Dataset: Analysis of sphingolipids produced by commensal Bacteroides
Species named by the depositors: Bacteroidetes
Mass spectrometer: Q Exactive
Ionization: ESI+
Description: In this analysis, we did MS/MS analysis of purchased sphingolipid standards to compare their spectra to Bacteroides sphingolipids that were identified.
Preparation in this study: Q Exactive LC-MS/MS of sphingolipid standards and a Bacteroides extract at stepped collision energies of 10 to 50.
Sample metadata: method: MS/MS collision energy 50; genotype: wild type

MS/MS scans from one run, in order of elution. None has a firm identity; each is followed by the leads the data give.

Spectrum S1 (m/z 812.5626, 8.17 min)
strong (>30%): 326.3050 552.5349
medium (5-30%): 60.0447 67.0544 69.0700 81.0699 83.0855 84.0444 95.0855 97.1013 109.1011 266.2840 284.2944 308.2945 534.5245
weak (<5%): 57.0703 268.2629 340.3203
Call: Tentatively the lipid PI-Cer 35:0;O3 (C41H82NO12P, [M+H]+). Estimated probability 0.56.
Peak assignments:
552.5349: C35H70NO3+
534.5245: C35H68NO2+
326.3050: C20H40NO2+
308.2945: C20H38NO+
284.2944: C18H38NO+
266.2840: C18H36N+
109.1011: C8H13+
97.1013: C7H13+
95.0855: C7H11+
84.0444: C4H6NO+
83.0855: C6H11+
81.0699: C6H9+
69.0700: C5H9+
67.0544: C5H7+
60.0447: C2H6NO+
57.0703: C4H9+

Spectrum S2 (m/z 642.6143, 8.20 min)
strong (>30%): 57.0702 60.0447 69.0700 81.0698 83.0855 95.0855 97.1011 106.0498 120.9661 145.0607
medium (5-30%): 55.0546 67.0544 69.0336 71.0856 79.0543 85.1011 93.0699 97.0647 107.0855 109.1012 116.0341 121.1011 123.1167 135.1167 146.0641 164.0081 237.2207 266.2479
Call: Fragments with one fitting formula: 145.0607 C5H9N2O3+, 135.1167 C10H15+, 123.1167 C9H15+, 121.1011 C9H13+, 116.0341 C4H6NO3+, 109.1012 C8H13+, 107.0855 C8H11+, 106.0498 C3H8NO3+, 97.1011 C7H13+, 97.0647 C6H9O+, 95.0855 C7H11+, 93.0699 C7H9+, 85.1011 C6H13+, 83.0855 C6H11+, 81.0698 C6H9+, 79.0543 C6H7+, 71.0856 C5H11+, 69.0700 C5H9+, 69.0336 C4H5O+, 67.0544 C5H7+, 60.0447 C2H6NO+, 57.0702 C4H9+, 55.0546 C4H7+. Formula: undetermined. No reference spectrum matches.

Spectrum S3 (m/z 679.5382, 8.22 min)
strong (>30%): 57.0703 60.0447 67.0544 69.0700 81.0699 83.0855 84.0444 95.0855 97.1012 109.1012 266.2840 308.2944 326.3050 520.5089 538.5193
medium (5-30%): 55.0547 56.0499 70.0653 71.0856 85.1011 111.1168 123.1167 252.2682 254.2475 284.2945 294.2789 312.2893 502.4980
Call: Tentatively the lipid PE-Cer 34:0;O3 (C36H75N2O7P, [M+H]+). Estimated probability 0.64.
Peak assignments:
538.5193: C34H68NO3+
520.5089: C34H66NO2+
502.4980: C34H64NO+
326.3050: C20H40NO2+
312.2893: C19H38NO2+
308.2944: C20H38NO+
294.2789: C19H36NO+
284.2945: C18H38NO+
266.2840: C18H36N+
254.2475: C16H32NO+
252.2682: C17H34N+
123.1167: C9H15+
111.1168: C8H15+
109.1012: C8H13+
97.1012: C7H13+
95.0855: C7H11+
85.1011: C6H13+
84.0444: C4H6NO+
83.0855: C6H11+
81.0699: C6H9+
71.0856: C5H11+
70.0653: C4H8N+
69.0700: C5H9+
67.0544: C5H7+
60.0447: C2H6NO+
57.0703: C4H9+
56.0499: C3H6N+
55.0547: C4H7+

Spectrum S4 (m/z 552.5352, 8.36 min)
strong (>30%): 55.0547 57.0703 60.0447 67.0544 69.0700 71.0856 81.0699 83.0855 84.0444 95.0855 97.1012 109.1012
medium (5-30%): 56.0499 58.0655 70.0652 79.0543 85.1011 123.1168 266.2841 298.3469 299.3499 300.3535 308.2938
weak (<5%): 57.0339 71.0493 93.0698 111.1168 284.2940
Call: Likely the lipid Cer 35:0;O3 (C35H71NO4, [M+H-H2O]+). Estimated probability 0.76.
Peak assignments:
308.2938: C20H38NO+
298.3469: C20H44N+
284.2940: C18H38NO+
266.2841: C18H36N+
123.1168: C9H15+
111.1168: C8H15+
109.1012: C8H13+
97.1012: C7H13+
95.0855: C7H11+
93.0698: C7H9+
85.1011: C6H13+
84.0444: C4H6NO+
83.0855: C6H11+
81.0699: C6H9+
79.0543: C6H7+
71.0856: C5H11+
70.0652: C4H8N+
69.0700: C5H9+
67.0544: C5H7+
60.0447: C2H6NO+
58.0655: C3H8N+
57.0703: C4H9+
57.0339: C3H5O+
56.0499: C3H6N+
55.0547: C4H7+

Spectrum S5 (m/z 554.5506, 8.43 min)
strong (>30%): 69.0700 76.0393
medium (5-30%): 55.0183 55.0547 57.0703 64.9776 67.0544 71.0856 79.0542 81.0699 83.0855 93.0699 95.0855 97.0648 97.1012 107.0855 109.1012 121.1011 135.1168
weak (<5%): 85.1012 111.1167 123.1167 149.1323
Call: Ion formula C35H72NO3+; adduct and structure open. A better scan would help confirm this. Estimated probability 0.94.
Peak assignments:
149.1323: C11H17+
135.1168: C10H15+
121.1011: C9H13+
109.1012: C8H13+
107.0855: C8H11+
97.1012: C7H13+
97.0648: C6H9O+
95.0855: C7H11+
93.0699: C7H9+
83.0855: C6H11+
81.0699: C6H9+
79.0542: C6H7+
76.0393: C2H6NO2+
71.0856: C5H11+
69.0700: C5H9+
67.0544: C5H7+
57.0703: C4H9+
55.0547: C4H7+
55.0183: C3H3O+

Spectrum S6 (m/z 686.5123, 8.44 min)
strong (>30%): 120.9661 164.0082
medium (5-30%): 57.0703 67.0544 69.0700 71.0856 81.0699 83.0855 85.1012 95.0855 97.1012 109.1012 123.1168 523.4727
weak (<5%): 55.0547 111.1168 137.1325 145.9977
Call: Fragments with one fitting formula: 123.1168 C9H15+, 109.1012 C8H13+, 97.1012 C7H13+, 95.0855 C7H11+, 85.1012 C6H13+, 83.0855 C6H11+, 81.0699 C6H9+, 71.0856 C5H11+, 69.0700 C5H9+, 67.0544 C5H7+, 57.0703 C4H9+. Formula: undetermined. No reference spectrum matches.

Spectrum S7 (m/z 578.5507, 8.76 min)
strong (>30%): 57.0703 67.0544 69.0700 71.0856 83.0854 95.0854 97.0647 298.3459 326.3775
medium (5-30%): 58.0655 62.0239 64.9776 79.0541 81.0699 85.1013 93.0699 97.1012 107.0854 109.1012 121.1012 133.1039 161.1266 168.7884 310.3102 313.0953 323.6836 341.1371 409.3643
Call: Ion formula probably C37H72NO3+. Estimated probability 0.56.
Peak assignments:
326.3775: C22H48N+
310.3102: C20H40NO+
298.3459: C20H44N+
121.1012: C9H13+
109.1012: C8H13+
107.0854: C8H11+
97.1012: C7H13+
97.0647: C6H9O+
95.0854: C7H11+
93.0699: C7H9+
85.1013: C6H13+
83.0854: C6H11+
81.0699: C6H9+
79.0541: C6H7+
71.0856: C5H11+
69.0700: C5H9+
67.0544: C5H7+
62.0239: CH4NO2+
58.0655: C3H8N+
57.0703: C4H9+

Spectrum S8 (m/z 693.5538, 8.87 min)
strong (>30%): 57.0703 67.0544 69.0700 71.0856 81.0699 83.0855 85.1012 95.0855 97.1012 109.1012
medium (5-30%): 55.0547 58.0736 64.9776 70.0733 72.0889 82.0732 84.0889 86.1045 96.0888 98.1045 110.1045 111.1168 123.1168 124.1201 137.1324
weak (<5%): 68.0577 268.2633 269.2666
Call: Fragments with one fitting formula: 137.1324 C10H17+, 123.1168 C9H15+, 111.1168 C8H15+, 109.1012 C8H13+, 97.1012 C7H13+, 95.0855 C7H11+, 85.1012 C6H13+, 83.0855 C6H11+, 81.0699 C6H9+, 71.0856 C5H11+, 69.0700 C5H9+, 67.0544 C5H7+, 57.0703 C4H9+. Formula: undetermined. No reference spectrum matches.

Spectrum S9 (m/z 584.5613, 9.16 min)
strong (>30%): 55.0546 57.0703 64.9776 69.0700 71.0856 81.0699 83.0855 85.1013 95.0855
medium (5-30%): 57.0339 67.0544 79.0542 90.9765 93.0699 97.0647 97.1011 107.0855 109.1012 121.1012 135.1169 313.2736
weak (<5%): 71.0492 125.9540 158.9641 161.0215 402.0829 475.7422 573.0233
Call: Ion formula probably C36H74NO4+.
Peak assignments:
313.2736: C19H37O3+
135.1169: C10H15+
121.1012: C9H13+
109.1012: C8H13+
107.0855: C8H11+
97.1011: C7H13+
97.0647: C6H9O+
95.0855: C7H11+
93.0699: C7H9+
85.1013: C6H13+
83.0855: C6H11+
81.0699: C6H9+
79.0542: C6H7+
71.0856: C5H11+
71.0492: C4H7O+
69.0700: C5H9+
67.0544: C5H7+
57.0703: C4H9+
57.0339: C3H5O+
55.0546: C4H7+

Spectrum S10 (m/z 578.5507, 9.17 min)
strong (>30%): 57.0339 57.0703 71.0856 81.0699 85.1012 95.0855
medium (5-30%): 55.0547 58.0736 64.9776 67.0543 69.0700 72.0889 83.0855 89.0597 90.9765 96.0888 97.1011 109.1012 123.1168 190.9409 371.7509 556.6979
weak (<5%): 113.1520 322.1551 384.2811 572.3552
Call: Candidate ion formulas, none certain: C37H72NO3+ (75% of fragment height). Top candidate: [M+H]+ of C37H71NO3. Under C37H72NO3+: peaks explained: 123.1168 C9H15+, 109.1012 C8H13+, 97.1011 C7H13+, 95.0855 C7H11+, 85.1012 C6H13+, 83.0855 C6H11+, 81.0699 C6H9+, 71.0856 C5H11+, 69.0700 C5H9+, 67.0543 C5H7+, 57.0703 C4H9+, 57.0339 C3H5O+, 55.0547 C4H7+. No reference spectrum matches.
